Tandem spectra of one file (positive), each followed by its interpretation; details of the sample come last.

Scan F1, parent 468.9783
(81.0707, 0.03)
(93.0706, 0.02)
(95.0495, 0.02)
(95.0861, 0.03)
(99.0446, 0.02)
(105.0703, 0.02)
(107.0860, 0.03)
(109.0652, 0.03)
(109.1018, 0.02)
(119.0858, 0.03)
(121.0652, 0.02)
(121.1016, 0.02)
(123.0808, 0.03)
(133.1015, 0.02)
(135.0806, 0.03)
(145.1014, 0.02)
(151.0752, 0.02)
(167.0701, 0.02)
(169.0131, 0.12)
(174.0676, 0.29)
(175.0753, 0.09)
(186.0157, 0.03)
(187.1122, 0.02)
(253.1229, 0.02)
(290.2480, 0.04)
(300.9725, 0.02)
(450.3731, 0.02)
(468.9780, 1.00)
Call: Low-mass fragments fit 145.1014 C11H13+, 135.0806 C9H11O+, 121.0652 C8H9O+, 119.0858 C9H11+, 109.1018 C8H13+, 109.0652 C7H9O+, 107.0860 C8H11+, 105.0703 C8H9+, 99.0446 C5H7O2+, 95.0861 C7H11+, 95.0495 C6H7O+, 93.0706 C7H9+, 81.0707 C6H9+. Retention time: 8.4 min.

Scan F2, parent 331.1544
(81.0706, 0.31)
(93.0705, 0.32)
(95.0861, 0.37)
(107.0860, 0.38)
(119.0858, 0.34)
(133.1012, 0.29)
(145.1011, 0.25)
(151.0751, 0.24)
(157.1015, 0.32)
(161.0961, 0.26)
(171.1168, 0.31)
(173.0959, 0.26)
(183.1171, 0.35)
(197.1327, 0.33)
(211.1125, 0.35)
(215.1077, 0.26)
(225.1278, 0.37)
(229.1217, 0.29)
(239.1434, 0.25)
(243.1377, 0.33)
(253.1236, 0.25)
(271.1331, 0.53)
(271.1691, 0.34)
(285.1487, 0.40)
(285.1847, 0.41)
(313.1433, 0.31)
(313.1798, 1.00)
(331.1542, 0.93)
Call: Ion formula C19H23O5+; adduct and structure open. Confidence 1.00. Retention time: 8.3 min.
Fragment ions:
  81.0706 C6H9+
  93.0705 C7H9+
  95.0861 C7H11+
  107.0860 C8H11+
  119.0858 C9H11+
  145.1011 C11H13+ loss of C8H10O5
  151.0751 C9H11O2+ loss of C10H12O3
  157.1015 C12H13+ loss of C7H10O5
  161.0961 C11H13O+ loss of C8H10O4
  171.1168 C13H15+ loss of C6H8O5
  173.0959 C12H13O+ loss of C7H10O4
  183.1171 C14H15+ loss of C5H8O5
  197.1327 C15H17+ loss of C4H6O5
  211.1125 C15H15O+ loss of C4H8O4
  215.1077 C14H15O2+ loss of C5H8O3
  225.1278 C16H17O+ loss of C3H6O4
  239.1434 C17H19O+ loss of C2H4O4
  253.1236 C17H17O2+ loss of C2H6O3
  271.1331 C17H19O3+ loss of C2H4O2
  285.1487 C18H21O3+ loss of CH2O2
  331.1542 C19H23O5+ precursor

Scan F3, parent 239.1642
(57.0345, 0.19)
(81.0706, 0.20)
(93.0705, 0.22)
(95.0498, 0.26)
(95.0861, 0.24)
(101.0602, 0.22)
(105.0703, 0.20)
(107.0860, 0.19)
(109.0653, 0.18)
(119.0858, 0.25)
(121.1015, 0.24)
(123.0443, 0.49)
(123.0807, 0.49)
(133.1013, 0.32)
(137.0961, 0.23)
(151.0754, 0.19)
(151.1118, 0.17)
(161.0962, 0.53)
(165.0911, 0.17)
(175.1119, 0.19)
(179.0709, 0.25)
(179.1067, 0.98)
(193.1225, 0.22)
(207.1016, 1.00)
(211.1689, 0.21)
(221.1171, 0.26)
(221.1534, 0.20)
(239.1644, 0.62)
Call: Ion C14H23O3+, likely [M+H]+ of C14H22O3; structure open. Confidence 0.80. Retention time: 8.4 min.
Fragment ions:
  57.0345 C3H5O+ loss of C11H18O2
  81.0706 C6H9+ loss of C8H14O3
  93.0705 C7H9+ loss of C7H14O3
  95.0498 C6H7O+ loss of C8H16O2
  95.0861 C7H11+ loss of C7H12O3
  101.0602 C5H9O2+ loss of C9H14O
  105.0703 C8H9+ loss of C6H14O3
  107.0860 C8H11+ loss of C6H12O3
  109.0653 C7H9O+ loss of C7H14O2
  119.0858 C9H11+ loss of C5H12O3
  123.0443 C7H7O2+ loss of C7H16O
  137.0961 C9H13O+ loss of C5H10O2
  151.0754 C9H11O2+ loss of C5H12O
  151.1118 C10H15O+ loss of C4H8O2
  161.0962 C11H13O+ loss of C3H10O2
  165.0911 C10H13O2+ loss of C4H10O
  175.1119 C12H15O+ loss of C2H8O2
  179.1067 C11H15O2+ loss of C3H8O
  193.1225 C12H17O2+ loss of C2H6O
  221.1534 C14H21O2+ loss of H2O
  239.1644 C14H23O3+ precursor

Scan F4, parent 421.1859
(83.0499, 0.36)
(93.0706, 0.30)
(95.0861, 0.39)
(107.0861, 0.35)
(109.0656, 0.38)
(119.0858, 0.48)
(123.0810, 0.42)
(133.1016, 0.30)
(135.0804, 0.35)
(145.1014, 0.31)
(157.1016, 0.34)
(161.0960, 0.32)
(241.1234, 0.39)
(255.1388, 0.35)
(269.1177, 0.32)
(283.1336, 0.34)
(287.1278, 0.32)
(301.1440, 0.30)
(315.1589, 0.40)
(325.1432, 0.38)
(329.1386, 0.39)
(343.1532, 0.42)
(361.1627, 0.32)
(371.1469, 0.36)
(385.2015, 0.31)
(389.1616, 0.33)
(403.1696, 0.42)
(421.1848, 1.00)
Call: Best ion formula, uncertain: C22H29O8+. Confidence 0.85. Retention time: 8.5 min.
Fragment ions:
  83.0499 C5H7O+
  93.0706 C7H9+
  95.0861 C7H11+
  107.0861 C8H11+
  109.0656 C7H9O+
  119.0858 C9H11+
  135.0804 C9H11O+
  145.1014 C11H13+
  157.1016 C12H13+
  161.0960 C11H13O+
  241.1234 C16H17O2+ loss of C6H12O6
  255.1388 C17H19O2+ loss of C5H10O6
  269.1177 C17H17O3+ loss of C5H12O5
  283.1336 C18H19O3+ loss of C4H10O5
  287.1278 C17H19O4+ loss of C5H10O4
  301.1440 C18H21O4+ loss of C4H8O4
  329.1386 C19H21O5+ loss of C3H8O3
  389.1616 C21H25O7+ loss of CH4O
  421.1848 C22H29O8+ precursor

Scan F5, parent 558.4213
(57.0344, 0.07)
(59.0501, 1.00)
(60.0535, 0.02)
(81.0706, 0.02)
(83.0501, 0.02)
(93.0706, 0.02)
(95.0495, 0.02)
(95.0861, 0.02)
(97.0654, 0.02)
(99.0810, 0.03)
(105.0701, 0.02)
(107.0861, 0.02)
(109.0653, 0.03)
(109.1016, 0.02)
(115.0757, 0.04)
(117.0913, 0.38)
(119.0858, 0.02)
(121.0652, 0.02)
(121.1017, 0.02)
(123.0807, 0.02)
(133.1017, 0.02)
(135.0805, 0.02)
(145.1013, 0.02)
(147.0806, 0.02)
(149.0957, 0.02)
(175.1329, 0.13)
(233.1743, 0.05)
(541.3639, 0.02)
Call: Likely PPG (9), CC(O)COC(C)COC(C)COC(C)COC(C)COC(C)COC(C)COC(C)COC(C)CO (C27H56O10, [M+NH4]+). Likely class: Organooxygen compounds. Confidence 0.89. Retention time: 8.2 min.
Ranked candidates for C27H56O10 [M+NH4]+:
  PPG (9), CC(O)COC(C)COC(C)COC(C)COC(C)COC(C)COC(C)COC(C)COC(C)CO: 0.89
  other: 0.11
Fragment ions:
  57.0344 C3H5O+
  59.0501 C3H7O+
  115.0757 C6H11O2+
  117.0913 C6H13O2+
  175.1329 C9H19O3+

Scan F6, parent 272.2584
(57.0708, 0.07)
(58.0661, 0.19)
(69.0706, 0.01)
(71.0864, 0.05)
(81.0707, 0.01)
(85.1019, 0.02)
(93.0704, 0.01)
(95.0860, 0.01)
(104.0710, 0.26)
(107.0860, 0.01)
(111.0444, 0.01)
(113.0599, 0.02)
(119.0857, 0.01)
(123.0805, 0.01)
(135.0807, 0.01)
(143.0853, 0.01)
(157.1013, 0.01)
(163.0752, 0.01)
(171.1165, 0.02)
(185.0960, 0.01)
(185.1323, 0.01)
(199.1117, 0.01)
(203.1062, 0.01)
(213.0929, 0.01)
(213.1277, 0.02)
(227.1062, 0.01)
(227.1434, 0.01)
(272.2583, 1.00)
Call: Ion C16H34NO2+, likely [M+H]+ of C16H33NO2; structure open. Likely class: Carboxylic acids and derivatives. Confidence 0.86. Retention time: 8.2 min.
Ranked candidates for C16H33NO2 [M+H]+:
  2-(Dodecyldimethylammonio)acetate, CCCCCCCCCCCC[N+](C)(C)CC(=O)[O-]: 0.47
  other: 0.53
Fragment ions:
  57.0708 C4H9+
  58.0661 C3H8N+
  71.0864 C5H11+
  81.0707 C6H9+ loss of C10H25NO2
  85.1019 C6H13+ loss of C10H21NO2
  95.0860 C7H11+ loss of C9H23NO2
  104.0710 C4H10NO2+ loss of C12H24
  107.0860 C8H11+ loss of C8H23NO2
  113.0599 C6H9O2+ loss of C10H25N
  272.2583 C16H34NO2+ precursor

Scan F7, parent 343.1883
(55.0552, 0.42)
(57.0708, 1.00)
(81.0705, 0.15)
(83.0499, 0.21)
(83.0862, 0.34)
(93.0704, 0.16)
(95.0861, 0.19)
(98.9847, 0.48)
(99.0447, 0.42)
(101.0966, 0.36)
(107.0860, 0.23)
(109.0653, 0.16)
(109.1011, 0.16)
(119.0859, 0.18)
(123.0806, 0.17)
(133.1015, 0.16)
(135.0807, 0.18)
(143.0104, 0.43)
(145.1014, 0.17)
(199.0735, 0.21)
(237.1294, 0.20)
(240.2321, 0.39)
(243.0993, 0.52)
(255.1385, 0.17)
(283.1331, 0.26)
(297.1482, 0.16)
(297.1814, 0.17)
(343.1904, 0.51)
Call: Best ion formula, uncertain: C14H32O7P+. Confidence 0.70. Retention time: 8.3 min.
Ranked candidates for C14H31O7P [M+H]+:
  bis(2-butoxyethyl) 2-hydroxyethyl phosphate, CCCCOCCOP(=O)(OCCO)OCCOCCCC: 0.27
  other: 0.73
Fragment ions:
  55.0552 C4H7+
  57.0708 C4H9+
  81.0705 C6H9+
  83.0499 C5H7O+
  83.0862 C6H11+
  93.0704 C7H9+
  95.0861 C7H11+
  98.9847 H4O4P+
  99.0447 C5H7O2+
  101.0966 C6H13O+
  107.0860 C8H11+
  109.0653 C7H9O+
  109.1011 C8H13+
  119.0859 C9H11+
  135.0807 C9H11O+
  143.0104 C2H8O5P+
  145.1014 C11H13+ loss of C3H19O7P
  199.0735 C6H16O5P+ loss of C8H16O2
  243.0993 C8H20O6P+ loss of C6H12O
  343.1904 C14H32O7P+ precursor

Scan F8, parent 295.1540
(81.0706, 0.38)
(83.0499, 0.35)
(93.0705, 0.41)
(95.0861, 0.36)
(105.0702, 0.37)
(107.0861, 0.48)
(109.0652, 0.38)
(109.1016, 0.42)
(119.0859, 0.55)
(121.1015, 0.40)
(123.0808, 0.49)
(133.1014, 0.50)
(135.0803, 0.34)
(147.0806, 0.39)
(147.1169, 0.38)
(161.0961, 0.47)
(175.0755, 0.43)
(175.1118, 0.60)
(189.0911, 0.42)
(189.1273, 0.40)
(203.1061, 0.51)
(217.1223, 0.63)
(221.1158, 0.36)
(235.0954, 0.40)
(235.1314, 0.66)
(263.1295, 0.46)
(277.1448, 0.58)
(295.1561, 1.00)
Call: Ion C16H23O5+, likely [M+H]+ of C16H22O5; structure open. Confidence 0.87. Retention time: 8.6 min.
Fragment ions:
  81.0706 C6H9+
  83.0499 C5H7O+
  93.0705 C7H9+
  95.0861 C7H11+
  105.0702 C8H9+ loss of C8H14O5
  107.0861 C8H11+ loss of C8H12O5
  109.0652 C7H9O+ loss of C9H14O4
  109.1016 C8H13+ loss of C8H10O5
  119.0859 C9H11+ loss of C7H12O5
  135.0803 C9H11O+ loss of C7H12O4
  147.0806 C10H11O+ loss of C6H12O4
  147.1169 C11H15+ loss of C5H8O5
  161.0961 C11H13O+ loss of C5H10O4
  175.0755 C11H11O2+ loss of C5H12O3
  175.1118 C12H15O+ loss of C4H8O4
  189.0911 C12H13O2+ loss of C4H10O3
  189.1273 C13H17O+ loss of C3H6O4
  217.1223 C14H17O2+ loss of C2H6O3
  263.1295 C15H19O4+ loss of CH4O
  277.1448 C16H21O4+ loss of H2O
  295.1561 C16H23O5+ precursor

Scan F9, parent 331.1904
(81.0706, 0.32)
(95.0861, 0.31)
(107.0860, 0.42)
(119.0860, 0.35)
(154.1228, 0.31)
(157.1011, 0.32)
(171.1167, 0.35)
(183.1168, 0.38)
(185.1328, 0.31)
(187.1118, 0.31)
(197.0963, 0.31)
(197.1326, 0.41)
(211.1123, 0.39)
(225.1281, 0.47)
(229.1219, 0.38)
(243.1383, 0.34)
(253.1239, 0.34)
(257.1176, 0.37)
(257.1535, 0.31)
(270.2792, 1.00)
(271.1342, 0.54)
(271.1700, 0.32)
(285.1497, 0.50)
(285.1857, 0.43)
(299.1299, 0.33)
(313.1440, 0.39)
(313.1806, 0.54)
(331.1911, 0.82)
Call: Ion formula C20H27O4+; adduct and structure open. Confidence 1.00. Retention time: 8.6 min.
Fragment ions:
  81.0706 C6H9+
  95.0861 C7H11+
  107.0860 C8H11+
  119.0860 C9H11+
  157.1011 C12H13+ loss of C8H14O4
  171.1167 C13H15+ loss of C7H12O4
  183.1168 C14H15+ loss of C6H12O4
  185.1328 C14H17+ loss of C6H10O4
  187.1118 C13H15O+ loss of C7H12O3
  197.0963 C14H13O+ loss of C6H14O3
  197.1326 C15H17+ loss of C5H10O4
  211.1123 C15H15O+ loss of C5H12O3
  225.1281 C16H17O+ loss of C4H10O3
  243.1383 C16H19O2+ loss of C4H8O2
  253.1239 C17H17O2+ loss of C3H10O2
  257.1176 C16H17O3+ loss of C4H10O
  257.1535 C17H21O2+ loss of C3H6O2
  271.1342 C17H19O3+ loss of C3H8O
  271.1700 C18H23O2+ loss of C2H4O2
  285.1497 C18H21O3+ loss of C2H6O
  285.1857 C19H25O2+ loss of CH2O2
  313.1806 C20H25O3+ loss of H2O
  331.1911 C20H27O4+ precursor

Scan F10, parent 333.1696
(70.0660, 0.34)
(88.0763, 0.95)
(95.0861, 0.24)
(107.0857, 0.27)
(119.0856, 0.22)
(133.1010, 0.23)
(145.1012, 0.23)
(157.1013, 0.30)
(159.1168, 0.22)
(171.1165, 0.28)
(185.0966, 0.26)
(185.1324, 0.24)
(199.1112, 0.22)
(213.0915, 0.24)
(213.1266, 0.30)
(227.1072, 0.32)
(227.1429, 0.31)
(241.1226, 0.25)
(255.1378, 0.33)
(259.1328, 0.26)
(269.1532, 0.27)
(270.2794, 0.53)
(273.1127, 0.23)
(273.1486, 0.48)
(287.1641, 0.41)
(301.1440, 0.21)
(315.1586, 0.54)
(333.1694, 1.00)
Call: Precursor loses CH2O2 to 287.1641, C2H4O2 to 273.1486, CH2O2 + H2O to 269.1532, C6H10O5 to 171.1165. Low-mass fragments fit 159.1168 C12H15+, 157.1013 C12H13+, 145.1012 C11H13+, 119.0856 C9H11+, 107.0857 C8H11+, 95.0861 C7H11+, 88.0763 C4H10NO+. Retention time: 8.3 min.

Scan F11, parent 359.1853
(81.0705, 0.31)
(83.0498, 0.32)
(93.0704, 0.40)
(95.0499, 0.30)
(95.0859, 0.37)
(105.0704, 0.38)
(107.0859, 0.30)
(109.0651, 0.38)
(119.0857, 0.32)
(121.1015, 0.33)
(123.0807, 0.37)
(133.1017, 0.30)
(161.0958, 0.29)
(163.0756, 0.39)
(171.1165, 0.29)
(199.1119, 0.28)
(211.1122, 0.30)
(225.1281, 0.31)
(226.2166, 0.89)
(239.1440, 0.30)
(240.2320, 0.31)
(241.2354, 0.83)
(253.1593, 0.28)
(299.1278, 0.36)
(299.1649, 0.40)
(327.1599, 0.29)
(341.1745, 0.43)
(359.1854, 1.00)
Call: Ion formula C21H27O5+; adduct and structure open. Confidence 0.97. Retention time: 8.3 min.
Ranked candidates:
  COC1C23OC2CC2C4=C(CCC2(C)C3=CC2OC21C(C)C)C(=O)OC4 as [M+H]+: 0.08
  C=C(C)C1CCC2=CC(CC(C)=CC(=O)C=C(C)C(=O)C1OC)OC2=O as [M+H]+: 0.05
  picrasin B, COC1=C(C)C2CC(=O)OC3CC4C(C)CC(O)C(=O)C4(C)C(C1=O)C32C as [M+H-H2O]+: 0.04
  other: 0.83
Fragment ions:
  81.0705 C6H9+
  83.0498 C5H7O+
  93.0704 C7H9+
  95.0499 C6H7O+
  95.0859 C7H11+
  105.0704 C8H9+
  107.0859 C8H11+
  109.0651 C7H9O+
  119.0857 C9H11+
  161.0958 C11H13O+ loss of C10H14O4
  163.0756 C10H11O2+ loss of C11H16O3
  171.1165 C13H15+ loss of C8H12O5
  199.1119 C14H15O+ loss of C7H12O4
  211.1122 C15H15O+ loss of C6H12O4
  225.1281 C16H17O+ loss of C5H10O4
  239.1440 C17H19O+ loss of C4H8O4
  253.1593 C18H21O+ loss of C3H6O4
  299.1278 C18H19O4+ loss of C3H8O
  299.1649 C19H23O3+ loss of C2H4O2
  327.1599 C20H23O4+ loss of CH4O
  359.1854 C21H27O5+ precursor

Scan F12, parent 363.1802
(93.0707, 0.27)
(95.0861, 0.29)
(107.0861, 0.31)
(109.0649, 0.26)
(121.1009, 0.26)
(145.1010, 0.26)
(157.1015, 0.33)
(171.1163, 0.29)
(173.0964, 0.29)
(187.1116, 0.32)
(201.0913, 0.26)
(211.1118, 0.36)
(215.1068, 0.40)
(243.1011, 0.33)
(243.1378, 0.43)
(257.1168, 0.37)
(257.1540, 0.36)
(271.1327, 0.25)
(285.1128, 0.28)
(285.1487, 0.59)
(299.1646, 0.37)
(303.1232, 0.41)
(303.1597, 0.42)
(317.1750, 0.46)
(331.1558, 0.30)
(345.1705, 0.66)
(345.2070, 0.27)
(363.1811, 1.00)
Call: Ion C20H27O6+, likely [M+H]+ of C20H26O6; structure open. Confidence 0.87. Retention time: 8.3 min.
Fragment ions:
  93.0707 C7H9+
  95.0861 C7H11+
  107.0861 C8H11+
  109.0649 C7H9O+
  145.1010 C11H13+
  157.1015 C12H13+
  173.0964 C12H13O+ loss of C8H14O5
  187.1116 C13H15O+ loss of C7H12O5
  201.0913 C13H13O2+ loss of C7H14O4
  211.1118 C15H15O+ loss of C5H12O5
  215.1068 C14H15O2+ loss of C6H12O4
  243.1378 C16H19O2+ loss of C4H8O4
  257.1540 C17H21O2+ loss of C3H6O4
  285.1128 C17H17O4+ loss of C3H10O2
  285.1487 C18H21O3+ loss of C2H6O3
  299.1646 C19H23O3+ loss of CH2O2 + H2O
  303.1232 C17H19O5+ loss of C3H8O
  303.1597 C18H23O4+ loss of C2H4O2
  317.1750 C19H25O4+ loss of CH2O2
  331.1558 C19H23O5+ loss of CH4O
  345.1705 C20H25O5+ loss of H2O
  363.1811 C20H27O6+ precursor

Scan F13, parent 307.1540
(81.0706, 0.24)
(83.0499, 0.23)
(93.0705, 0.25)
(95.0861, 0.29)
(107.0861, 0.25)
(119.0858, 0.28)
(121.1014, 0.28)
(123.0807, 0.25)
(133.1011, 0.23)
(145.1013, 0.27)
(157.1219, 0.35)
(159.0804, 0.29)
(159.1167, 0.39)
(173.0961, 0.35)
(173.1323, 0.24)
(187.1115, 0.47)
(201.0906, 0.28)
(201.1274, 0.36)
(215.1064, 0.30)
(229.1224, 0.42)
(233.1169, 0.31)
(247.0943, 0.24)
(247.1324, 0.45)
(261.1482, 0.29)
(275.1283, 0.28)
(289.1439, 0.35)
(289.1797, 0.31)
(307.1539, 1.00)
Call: Ion C17H23O5+, likely [M+H]+ of C17H22O5; structure open. Confidence 0.78. Retention time: 8.3 min.
Fragment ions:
  81.0706 C6H9+
  83.0499 C5H7O+
  93.0705 C7H9+
  95.0861 C7H11+
  107.0861 C8H11+
  119.0858 C9H11+ loss of C8H12O5
  145.1013 C11H13+ loss of C6H10O5
  157.1219 C9H17O2+ loss of C8H6O3
  159.0804 C11H11O+ loss of C6H12O4
  159.1167 C12H15+ loss of C5H8O5
  173.0961 C12H13O+ loss of C5H10O4
  173.1323 C13H17+ loss of C4H6O5
  187.1115 C13H15O+ loss of C4H8O4
  201.1274 C14H17O+ loss of C3H6O4
  215.1064 C14H15O2+ loss of C3H8O3
  229.1224 C15H17O2+ loss of C2H6O3
  275.1283 C16H19O4+ loss of CH4O
  289.1439 C17H21O4+ loss of H2O
  307.1539 C17H23O5+ precursor

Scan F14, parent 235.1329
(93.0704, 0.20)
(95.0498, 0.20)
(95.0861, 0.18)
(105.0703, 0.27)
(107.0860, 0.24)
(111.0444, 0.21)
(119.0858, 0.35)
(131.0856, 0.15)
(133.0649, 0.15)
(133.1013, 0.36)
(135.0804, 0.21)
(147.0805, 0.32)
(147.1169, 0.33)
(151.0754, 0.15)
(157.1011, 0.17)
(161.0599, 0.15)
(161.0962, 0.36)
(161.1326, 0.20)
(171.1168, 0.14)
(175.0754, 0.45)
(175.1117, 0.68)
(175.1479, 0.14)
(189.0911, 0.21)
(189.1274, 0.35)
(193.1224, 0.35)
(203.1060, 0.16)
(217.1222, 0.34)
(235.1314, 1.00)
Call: Precursor loses H2O to 217.1222, C2H2O to 193.1224, CH2O2 to 189.1274, C2H4O2 to 175.1117. Low-mass fragments fit 171.1168 C13H15+, 161.1326 C12H17+, 161.0962 C11H13O+, 157.1011 C12H13+, 147.1169 C11H15+, 131.0856 C10H11+, 119.0858 C9H11+, 111.0444 C6H7O2+, 107.0860 C8H11+, 105.0703 C8H9+, 95.0861 C7H11+, 95.0498 C6H7O+, 93.0704 C7H9+. Retention time: 8.2 min.

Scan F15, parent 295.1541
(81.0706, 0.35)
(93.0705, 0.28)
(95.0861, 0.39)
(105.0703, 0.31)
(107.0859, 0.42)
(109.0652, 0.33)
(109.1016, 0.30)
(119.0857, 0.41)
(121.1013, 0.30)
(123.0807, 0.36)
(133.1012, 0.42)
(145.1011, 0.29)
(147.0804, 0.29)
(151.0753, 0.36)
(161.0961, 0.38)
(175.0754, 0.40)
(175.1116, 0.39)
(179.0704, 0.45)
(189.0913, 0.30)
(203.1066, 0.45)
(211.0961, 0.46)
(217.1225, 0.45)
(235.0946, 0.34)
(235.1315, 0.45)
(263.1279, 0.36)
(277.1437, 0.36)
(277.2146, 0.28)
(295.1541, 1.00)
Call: Ion C16H23O5+, likely [M+H]+ of C16H22O5; structure open. Confidence 0.71. Retention time: 8.2 min.
Fragment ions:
  81.0706 C6H9+
  93.0705 C7H9+
  95.0861 C7H11+
  105.0703 C8H9+ loss of C8H14O5
  107.0859 C8H11+ loss of C8H12O5
  109.0652 C7H9O+ loss of C9H14O4
  109.1016 C8H13+ loss of C8H10O5
  119.0857 C9H11+ loss of C7H12O5
  145.1011 C11H13+ loss of C5H10O5
  147.0804 C10H11O+ loss of C6H12O4
  151.0753 C9H11O2+ loss of C7H12O3
  161.0961 C11H13O+ loss of C5H10O4
  175.0754 C11H11O2+ loss of C5H12O3
  175.1116 C12H15O+ loss of C4H8O4
  179.0704 C10H11O3+ loss of C6H12O2
  189.0913 C12H13O2+ loss of C4H10O3
  203.1066 C13H15O2+ loss of C3H8O3
  217.1225 C14H17O2+ loss of C2H6O3
  263.1279 C15H19O4+ loss of CH4O
  277.1437 C16H21O4+ loss of H2O
  295.1541 C16H23O5+ precursor

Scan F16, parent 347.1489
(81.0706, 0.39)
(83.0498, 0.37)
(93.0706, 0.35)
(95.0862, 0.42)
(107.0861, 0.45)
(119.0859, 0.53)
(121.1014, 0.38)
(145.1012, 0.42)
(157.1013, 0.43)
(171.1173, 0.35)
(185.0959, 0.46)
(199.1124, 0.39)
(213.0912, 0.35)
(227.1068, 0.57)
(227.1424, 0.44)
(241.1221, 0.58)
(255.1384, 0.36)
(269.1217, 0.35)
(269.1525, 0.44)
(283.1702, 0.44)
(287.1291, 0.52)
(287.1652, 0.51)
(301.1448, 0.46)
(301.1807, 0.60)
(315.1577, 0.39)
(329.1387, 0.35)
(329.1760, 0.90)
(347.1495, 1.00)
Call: Ion formula C19H23O6+; adduct and structure open. Confidence 1.00. Retention time: 8.3 min.
Fragment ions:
  81.0706 C6H9+
  83.0498 C5H7O+
  93.0706 C7H9+
  95.0862 C7H11+
  107.0861 C8H11+
  119.0859 C9H11+
  145.1012 C11H13+
  157.1013 C12H13+ loss of C7H10O6
  171.1173 C13H15+ loss of C6H8O6
  185.0959 C13H13O+ loss of C6H10O5
  199.1124 C14H15O+ loss of C5H8O5
  213.0912 C14H13O2+ loss of C5H10O4
  227.1068 C15H15O2+ loss of C4H8O4
  255.1384 C17H19O2+ loss of C2H4O4
  287.1291 C17H19O4+ loss of C2H4O2
  301.1448 C18H21O4+ loss of CH2O2
  329.1387 C19H21O5+ loss of H2O
  347.1495 C19H23O6+ precursor

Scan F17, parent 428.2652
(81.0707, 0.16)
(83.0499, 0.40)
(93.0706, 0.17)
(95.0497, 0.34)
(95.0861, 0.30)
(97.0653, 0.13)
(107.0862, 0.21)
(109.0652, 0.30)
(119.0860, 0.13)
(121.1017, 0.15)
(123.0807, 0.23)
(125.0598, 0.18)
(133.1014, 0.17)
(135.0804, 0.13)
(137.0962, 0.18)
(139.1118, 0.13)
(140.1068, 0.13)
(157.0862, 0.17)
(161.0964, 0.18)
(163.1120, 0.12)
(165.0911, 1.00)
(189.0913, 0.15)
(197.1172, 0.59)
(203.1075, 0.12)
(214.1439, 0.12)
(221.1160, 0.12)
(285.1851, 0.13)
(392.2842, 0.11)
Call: Formula candidates: C22H38NO7+ 0.75. If C22H38NO7+: peaks explained: 285.1851 C19H25O2+, 214.1439 C11H20NO3+, 203.1075 C13H15O2+, 197.1172 C11H17O3+, 189.0913 C12H13O2+, 165.0911 C10H13O2+, 163.1120 C11H15O+, 161.0964 C11H13O+, 157.0862 C8H13O3+, 139.1118 C9H15O+, 137.0962 C9H13O+, 135.0804 C9H11O+, 125.0598 C7H9O2+, 119.0860 C9H11+, 109.0652 C7H9O+, 107.0862 C8H11+, 97.0653 C6H9O+, 95.0861 C7H11+, 95.0497 C6H7O+, 93.0706 C7H9+, 83.0499 C5H7O+, 81.0707 C6H9+. Retention time: 8.4 min.

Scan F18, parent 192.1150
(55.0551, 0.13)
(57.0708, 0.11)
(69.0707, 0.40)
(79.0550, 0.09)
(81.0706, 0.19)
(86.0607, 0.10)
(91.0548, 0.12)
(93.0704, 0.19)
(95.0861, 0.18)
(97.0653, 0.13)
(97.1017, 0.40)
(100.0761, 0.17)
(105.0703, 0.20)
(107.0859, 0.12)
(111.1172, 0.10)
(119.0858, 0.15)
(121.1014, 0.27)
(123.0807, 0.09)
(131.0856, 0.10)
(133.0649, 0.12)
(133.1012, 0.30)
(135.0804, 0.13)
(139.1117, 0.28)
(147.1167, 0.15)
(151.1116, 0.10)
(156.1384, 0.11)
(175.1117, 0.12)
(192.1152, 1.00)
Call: Precursor loses HCl to 156.1384. Low-mass fragments fit 156.1384 C9H18NO+, 147.1167 C11H15+, 131.0856 C10H11+, 119.0858 C9H11+, 111.1172 C8H15+, 107.0859 C8H11+, 105.0703 C8H9+, 100.0761 C5H10NO+, 97.1017 C7H13+, 97.0653 C6H9O+, 95.0861 C7H11+, 93.0704 C7H9+, 91.0548 C7H7+, 86.0607 C4H8NO+, 81.0706 C6H9+, 79.0550 C6H7+. Commonly read as 91.0548 (benzyl or tropylium), though other structures fit. Retention time: 8.3 min.

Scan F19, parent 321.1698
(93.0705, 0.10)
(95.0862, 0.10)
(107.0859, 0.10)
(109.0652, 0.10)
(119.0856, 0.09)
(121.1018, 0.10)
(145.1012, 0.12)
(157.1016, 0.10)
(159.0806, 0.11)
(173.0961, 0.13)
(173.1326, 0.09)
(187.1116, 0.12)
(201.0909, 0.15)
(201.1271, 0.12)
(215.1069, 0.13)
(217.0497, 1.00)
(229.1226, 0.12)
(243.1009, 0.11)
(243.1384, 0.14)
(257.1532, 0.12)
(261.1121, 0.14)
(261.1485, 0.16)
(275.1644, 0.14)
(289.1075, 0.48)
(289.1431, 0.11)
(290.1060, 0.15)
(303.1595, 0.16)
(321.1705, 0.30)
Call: Ion C18H25O5+, likely [M+H]+ of C18H24O5; structure open. Retention time: 8.5 min.

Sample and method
Source given for the study: environmental samples
This injection: method: laboratory 12; material: marine dissolved organic matter, PPL extract; extract: PPL solid-phase extraction
Data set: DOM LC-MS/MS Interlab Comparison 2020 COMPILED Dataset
